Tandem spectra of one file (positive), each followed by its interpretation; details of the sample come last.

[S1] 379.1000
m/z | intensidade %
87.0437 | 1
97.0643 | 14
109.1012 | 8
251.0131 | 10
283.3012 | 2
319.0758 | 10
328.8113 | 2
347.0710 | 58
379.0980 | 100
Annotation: Low-mass fragments fit 109.1012 C8H13+. Ranked ion formulas (unconfirmed): C13H19N2O11+ 0.11. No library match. RT = 318 s

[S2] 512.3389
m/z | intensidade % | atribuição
89.0597 | 41 | 
129.0697 | 33 | C10H9+
143.0852 | 100 | C11H11+
157.1010 | 59 | C12H13+
185.0959 | 72 | C13H13O+
195.1158 | 30 | C15H15+
213.1267 | 29 | C15H17O+
263.2001 | 50 | C17H27O2+
275.1997 | 78 | C18H27O2+
462.1747 | 30 | 
Annotation: C31H46NO5+; most likely C31H42O5 as [M+NH4]+. No structure assigned. This scan alone may not settle the call. Confidence 0.73. RT = 319 s

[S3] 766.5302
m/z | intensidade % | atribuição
85.1014 | 10 | C6H13+ (piece *CCCCCC)
87.0441 | 13 | C4H7O2+
89.0596 | 100 | C4H9O2+ (piece *CCOCCO)
121.0643 | 12 | C8H9O+
133.0859 | 68 | C6H13O3+ (piece *CCOCCOCCO)
177.1116 | 13 | C8H17O4+ (piece *CCOCCOCCOCCO)
247.2050 | 23 | C17H27O+ (piece *CCOc1ccc(CCCCCCCCC)cc1)
291.2316 | 28 | C19H31O2+ (piece *CCOCCOc1ccc(CCCCCCCCC)cc1)
502.8246 | 9 | 
584.7372 | 7 | 
Annotation: [M+NH4]+ of C39H72O13, probably CCCCCCCCCc1ccc(OCCOCCOCCOCCOCCOCCOCCOCCOCCOCCOCCOCCO)cc1. Confidence 0.71. RT = 320 s.
Possible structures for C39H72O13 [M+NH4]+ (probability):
- CCCCCCCCCc1ccc(OCCOCCOCCOCCOCCOCCOCCOCCOCCOCCOCCOCCO)cc1 0.71
- other 0.29

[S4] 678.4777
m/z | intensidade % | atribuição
85.1013 | 21 | C6H13+
87.0441 | 23 | C4H7O2+
89.0597 | 100 | C4H9O2+
121.0648 | 17 | C8H9O+
133.0858 | 69 | C6H13O3+
147.0804 | 11 | C10H11O+
165.0910 | 13 | C10H13O2+
177.1126 | 22 | C8H17O4+
247.2059 | 29 | C17H27O+
291.2313 | 36 | C19H31O2+
Annotation: [M+NH4]+ of C35H64O11; a weak lead is CCCCCCCCCc1ccc(OCCOCCOCCOCCOCCOCCOCCOCCOCCOCCO)cc1 or something close to it. Likely class: Phenol ethers. Confidence 0.52. RT = 321 s.
Possible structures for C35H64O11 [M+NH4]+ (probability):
- CCCCCCCCCc1ccc(OCCOCCOCCOCCOCCOCCOCCOCCOCCOCCO)cc1 0.10
- CCCCCCC(C)(C)c1ccc(OCCOCCOCCOCCOCCOCCOCCOCCOCCOCCO)cc1 0.10
- CC(C)CC(C)CC(C)c1ccc(OCCOCCOCCOCCOCCOCCOCCOCCOCCOCCO)cc1 0.06
- other 0.74

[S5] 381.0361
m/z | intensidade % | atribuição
114.9669 | 9 | C4H3S2+
120.0441 | 2 | 
190.0319 | 2 | 
234.0039 | 100 | C11H8NOS2+
261.9985 | 23 | C12H8NO2S2+
353.0413 | 1 | 
381.0359 | 85 | C19H13N2O3S2+ (precursor)
Annotation: Best ion formula, uncertain: C19H13N2O3S2+. Confidence 0.67. RT = 322 s

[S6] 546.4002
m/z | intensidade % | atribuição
85.1011 | 26 | C6H13+
89.0597 | 100 | 
121.0647 | 35 | C8H9O+
133.0858 | 71 | 
147.0802 | 18 | C10H11O+
165.0908 | 31 | C10H13O2+
177.1121 | 17 | 
247.2052 | 32 | C17H27O+
291.2313 | 35 | C19H31O2+
529.3696 | 20 | 
Annotation: [M+NH4]+ of C29H52O8; a weak lead is CCCCCCCCCc1ccc(OCCOCCOCCOCCOCCOCCOCCO)cc1 or something close to it. Likely class: Benzene and substituted derivatives. Confidence 0.52. RT = 323 s.
Possible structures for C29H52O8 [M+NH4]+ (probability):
- CCCCCCCCCc1ccc(OCCOCCOCCOCCOCCOCCOCCO)cc1 0.14
- CCCCCCC(C)(C)c1ccc(OCCOCCOCCOCCOCCOCCOCCO)cc1 0.14
- other 0.72

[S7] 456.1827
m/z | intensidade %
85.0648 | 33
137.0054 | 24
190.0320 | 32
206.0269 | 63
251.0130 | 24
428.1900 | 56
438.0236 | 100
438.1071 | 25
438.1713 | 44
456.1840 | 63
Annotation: Mass differences fit H2O to 438.1713. Low-mass fragments fit 85.0648 C5H9O+. No confident formula. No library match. RT = 323 s

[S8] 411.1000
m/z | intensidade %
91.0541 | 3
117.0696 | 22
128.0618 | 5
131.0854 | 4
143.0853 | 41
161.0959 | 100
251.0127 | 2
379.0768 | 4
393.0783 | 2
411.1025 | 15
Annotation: Low-mass fragments fit 143.0853 C11H11+, 117.0696 C9H9+. Ranked ion formulas (unconfirmed): C21H19N2O5S+ 0.17. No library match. RT = 324 s

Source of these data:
Species: Pseudomonas
Mass spectrometer: Q Exactive
Fraction: 19
Data set: Fractions Pseudomonas
MassIVE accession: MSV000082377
